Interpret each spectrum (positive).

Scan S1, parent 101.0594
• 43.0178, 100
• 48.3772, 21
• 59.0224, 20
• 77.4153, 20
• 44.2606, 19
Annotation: Best ion formula, uncertain: C5H9O2+. Possibly formed in the source. Confidence 0.83. RT = 0.8 min Collision energy 50.

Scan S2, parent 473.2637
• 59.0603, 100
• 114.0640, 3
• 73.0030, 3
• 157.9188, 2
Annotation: Best ion formula, uncertain: C26H37N2O6+. Confidence 0.51. RT = 0.8 min Collision energy 50.

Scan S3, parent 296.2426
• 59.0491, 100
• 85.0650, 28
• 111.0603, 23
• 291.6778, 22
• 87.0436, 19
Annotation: Fragments with one fitting formula: 87.0436 C4H7O2+, 85.0650 C5H9O+, 59.0491 C3H7O+. No confident formula. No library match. RT = 0.9 min Collision energy 50.

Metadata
MS platform: Thermo Orbitrap Exploris 240
Run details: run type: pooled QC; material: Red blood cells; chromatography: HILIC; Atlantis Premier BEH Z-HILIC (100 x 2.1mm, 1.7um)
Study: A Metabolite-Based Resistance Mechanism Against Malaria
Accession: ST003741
